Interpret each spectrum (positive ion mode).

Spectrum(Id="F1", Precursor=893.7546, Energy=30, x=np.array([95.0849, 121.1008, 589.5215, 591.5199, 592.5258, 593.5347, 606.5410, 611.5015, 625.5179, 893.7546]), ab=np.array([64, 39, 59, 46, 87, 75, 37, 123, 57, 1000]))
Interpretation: Ion C56H102NaO6+, likely [M+Na]+ of C56H102O6; structure open. The spectrum may be mixed. Elutes at 1266 s.

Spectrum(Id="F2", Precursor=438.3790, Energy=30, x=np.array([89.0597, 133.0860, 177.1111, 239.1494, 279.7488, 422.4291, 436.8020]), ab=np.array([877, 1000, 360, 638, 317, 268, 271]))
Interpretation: Tentative composition C23H52NO6+. A better scan would help confirm this. (p = 0.85). Elutes at 1266 s.
Structure candidates for C23H48O6 [M+NH4]+, most likely first: 2-[2-[2-[2-(2-tridecoxyethoxy)ethoxy]ethoxy]ethoxy]ethanol, CCCCCCCCCCCCCOCCOCCOCCOCCOCCO, p=0.11 | CCC(CCCCCCOCCOCCOCCOCCOCCO)CC(C)C, p=0.07 | CCCCCCCCCC(CCC)OCCOCCOCCOCCOCCO, p=0.03 | none of these, p=0.79
Assigned peaks: 239.1494: C10H23O6+

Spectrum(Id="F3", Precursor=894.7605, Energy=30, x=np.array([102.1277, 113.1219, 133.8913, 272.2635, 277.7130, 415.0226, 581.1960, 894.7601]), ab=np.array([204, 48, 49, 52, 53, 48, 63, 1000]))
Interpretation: Tentative composition C56H102NaO6+. The selected precursor is its M+1 isotope peak. The spectrum may be mixed. Elutes at 1266 s.

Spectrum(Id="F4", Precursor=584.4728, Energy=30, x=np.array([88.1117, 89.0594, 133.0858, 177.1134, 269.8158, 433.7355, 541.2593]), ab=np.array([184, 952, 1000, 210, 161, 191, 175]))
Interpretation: By mass alone: 133.0858 C6H13O3+, 89.0594 C4H9O2+, 88.1117 C5H14N+. Elutes at 1266 s.

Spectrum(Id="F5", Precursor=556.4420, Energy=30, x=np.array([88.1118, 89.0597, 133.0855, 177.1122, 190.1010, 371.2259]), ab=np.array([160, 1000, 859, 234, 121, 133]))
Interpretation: Likely Octaethylene glycol monododecyl ether, CCCCCCCCCCCCOCCOCCOCCOCCOCCOCCOCCOCCO or a close isomer (C28H58O9, [M+NH4]+). (p = 0.74). Elutes at 1266 s.
Structure candidates for C28H58O9 [M+NH4]+, most likely first: Octaethylene glycol monododecyl ether, CCCCCCCCCCCCOCCOCCOCCOCCOCCOCCOCCOCCO, p=0.74 | none of these, p=0.26
Assigned peaks: 371.2259: C16H35O9+ | 177.1122: C8H17O4+ | 133.0855: C6H13O3+ | 89.0597: C4H9O2+

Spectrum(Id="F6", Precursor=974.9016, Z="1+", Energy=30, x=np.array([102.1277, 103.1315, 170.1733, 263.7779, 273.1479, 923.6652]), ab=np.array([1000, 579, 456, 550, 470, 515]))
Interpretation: Tentative composition C62H118NO6+. The selected precursor is its M+2 isotope peak. Elutes at 1266 s.

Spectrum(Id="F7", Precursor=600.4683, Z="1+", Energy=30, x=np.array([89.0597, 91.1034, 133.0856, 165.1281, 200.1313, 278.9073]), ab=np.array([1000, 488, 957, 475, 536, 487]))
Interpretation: [M+NH4]+ of C30H62O10; a weak lead is Polidocanol, CCCCCCCCCCCCOCCOCCOCCOCCOCCOCCOCCOCCOCCO or something close to it. Elutes at 1266 s.

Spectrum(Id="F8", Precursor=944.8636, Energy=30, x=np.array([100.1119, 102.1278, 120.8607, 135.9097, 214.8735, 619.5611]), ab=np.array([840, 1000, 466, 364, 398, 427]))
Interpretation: Tentative composition C60H114NO6+. (p = 0.75). Elutes at 1267 s.

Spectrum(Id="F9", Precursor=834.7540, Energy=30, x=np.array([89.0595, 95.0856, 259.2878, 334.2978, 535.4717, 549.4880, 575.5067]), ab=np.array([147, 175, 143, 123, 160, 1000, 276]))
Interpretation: Tentative composition C52H100NO6+. Elutes at 1267 s.
Assigned peaks: 549.4880: C35H65O4+ | 535.4717: C34H63O4+ | 95.0856: C7H11+

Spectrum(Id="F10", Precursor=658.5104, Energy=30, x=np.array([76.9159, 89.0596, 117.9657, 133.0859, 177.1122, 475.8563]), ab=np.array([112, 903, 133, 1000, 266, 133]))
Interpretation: Ion C33H72NO11+, likely [M+NH4]+ of C33H68O11; structure open. Likely class: Organooxygen compounds. (p = 0.76). Elutes at 1267 s.
Structure candidates for C33H68O11 [M+NH4]+, most likely first: C13-Alcohol-10-ethoxylate, CCCCCCCCCCCCCOCCOCCOCCOCCOCCOCCOCCOCCOCCOCCO, p=0.23 | CCCCCCCCCCCC(C)OCCOCCOCCOCCOCCOCCOCCOCCOCCOCCO, p=0.20 | CC(C)CCCCCCCCCCOCCOCCOCCOCCOCCOCCOCCOCCOCCOCCO, p=0.05 | none of these, p=0.52
Assigned peaks: 177.1122: C8H17O4+ | 133.0859: C6H13O3+ | 89.0596: C4H9O2+

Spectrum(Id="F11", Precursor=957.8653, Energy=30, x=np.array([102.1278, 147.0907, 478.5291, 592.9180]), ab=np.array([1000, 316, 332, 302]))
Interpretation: Tentative composition C61H114NO6+. The selected precursor is its M+1 isotope peak. (p = 0.82). Elutes at 1268 s.

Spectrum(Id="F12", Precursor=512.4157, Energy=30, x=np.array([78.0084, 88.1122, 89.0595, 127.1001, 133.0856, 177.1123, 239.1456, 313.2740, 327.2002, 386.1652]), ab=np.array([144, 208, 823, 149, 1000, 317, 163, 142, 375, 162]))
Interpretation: By mass alone: 133.0856 C6H13O3+, 89.0595 C4H9O2+, 88.1122 C5H14N+. Elutes at 1268 s.

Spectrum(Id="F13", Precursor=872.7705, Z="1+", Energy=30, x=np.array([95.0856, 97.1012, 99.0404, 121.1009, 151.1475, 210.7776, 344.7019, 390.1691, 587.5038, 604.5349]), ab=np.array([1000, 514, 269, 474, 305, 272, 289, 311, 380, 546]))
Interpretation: Tentative composition C55H102NO6+. (p = 0.73). Elutes at 1268 s.
Assigned peaks: 587.5038: C38H67O4+ | 151.1475: C11H19+ | 121.1009: C9H13+ | 97.1012: C7H13+ | 95.0856: C7H11+

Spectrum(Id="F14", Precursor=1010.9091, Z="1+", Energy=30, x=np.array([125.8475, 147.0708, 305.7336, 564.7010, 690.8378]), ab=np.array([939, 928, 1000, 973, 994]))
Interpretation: Tentative composition C65H120NO6+. A better scan would help confirm this. Much of the strong signal is not assigned to this ion. Elutes at 1268 s.

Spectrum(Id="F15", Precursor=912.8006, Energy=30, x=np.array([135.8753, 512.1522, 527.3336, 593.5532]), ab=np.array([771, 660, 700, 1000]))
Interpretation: Tentative composition C58H106NO6+. A better scan would help confirm this. Much of the strong signal is not assigned to this ion. Elutes at 1268 s.

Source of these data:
Sample origin: Caenorhabditis elegans
Instrument: Thermo Orbitrap ID-X Tribrid
Method: positive mode lipidomics, C18
Time: day 1 adult
Medium: NGM plates with OP50, 51 mM NaCl
Material: whole worms (day 1 adults)
Genotype: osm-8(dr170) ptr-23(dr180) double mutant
Sample metadata: sample source: C.Elegans tissue
Dataset: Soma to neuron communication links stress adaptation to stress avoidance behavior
